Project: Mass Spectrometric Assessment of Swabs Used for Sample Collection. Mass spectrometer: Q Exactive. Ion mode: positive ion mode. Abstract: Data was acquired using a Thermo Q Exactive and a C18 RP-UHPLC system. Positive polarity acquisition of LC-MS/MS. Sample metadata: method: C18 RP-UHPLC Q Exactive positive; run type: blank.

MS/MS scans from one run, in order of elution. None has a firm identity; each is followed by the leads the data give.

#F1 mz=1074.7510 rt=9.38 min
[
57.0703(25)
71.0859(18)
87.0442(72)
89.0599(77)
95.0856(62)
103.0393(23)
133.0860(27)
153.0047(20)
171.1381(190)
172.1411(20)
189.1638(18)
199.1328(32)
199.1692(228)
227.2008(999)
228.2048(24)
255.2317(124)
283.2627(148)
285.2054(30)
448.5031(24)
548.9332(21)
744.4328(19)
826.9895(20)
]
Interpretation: By mass alone: 171.1381 C10H19O2+, 95.0856 C7H11+, 89.0599 C4H9O2+, 87.0442 C4H7O2+. No formula scored well. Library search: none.

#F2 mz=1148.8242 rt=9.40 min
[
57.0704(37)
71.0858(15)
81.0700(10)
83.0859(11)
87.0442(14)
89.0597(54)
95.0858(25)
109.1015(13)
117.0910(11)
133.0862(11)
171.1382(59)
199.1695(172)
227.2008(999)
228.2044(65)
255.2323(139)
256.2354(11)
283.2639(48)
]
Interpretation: By mass alone: 171.1382 C10H19O2+, 89.0597 C4H9O2+. No formula scored well. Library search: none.

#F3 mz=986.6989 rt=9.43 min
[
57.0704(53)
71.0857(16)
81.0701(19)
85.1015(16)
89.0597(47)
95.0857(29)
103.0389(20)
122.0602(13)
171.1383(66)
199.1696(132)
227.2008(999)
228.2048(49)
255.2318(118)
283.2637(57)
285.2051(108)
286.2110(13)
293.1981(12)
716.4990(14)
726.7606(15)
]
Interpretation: By mass alone: 171.1383 C10H19O2+, 57.0704 C4H9+. No formula scored well. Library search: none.

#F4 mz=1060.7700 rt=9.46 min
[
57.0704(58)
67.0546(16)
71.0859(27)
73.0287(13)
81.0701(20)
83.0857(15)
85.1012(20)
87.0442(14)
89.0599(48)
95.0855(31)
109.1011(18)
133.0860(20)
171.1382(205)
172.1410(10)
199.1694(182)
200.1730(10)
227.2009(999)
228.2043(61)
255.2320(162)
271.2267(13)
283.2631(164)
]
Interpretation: C54H110NO18+; most likely C54H106O18 as [M+NH4]+. No structure assigned. A better scan would help confirm this. Confidence 0.70.
Peak formulas, by exact mass: 283.2631 C18H35O2+; 255.2320 C16H31O2+; 227.2009 C14H27O2+; 199.1694 C12H23O2+; 171.1382 C10H19O2+; 89.0599 C4H9O2+; 57.0704 C4H9+
Structure candidates for C54H106O18 [M+NH4]+, most likely first: CCCCCCCCCCCC(=O)OCCOCCOCCOCCOCCOCCOCCOCCOCCOCCOCCOCCOCCOCCOCCOC(=O)CCCCCCCCCCC (in silico) 0.08; CCCCCCCCCCCCCC(=O)OCCOCCOCCOCCOCCOCCOCCOCCOCCOCCOCCOCCOCCOCCOCCOC(=O)CCCCCCCCC (in silico) 0.03; something else 0.89
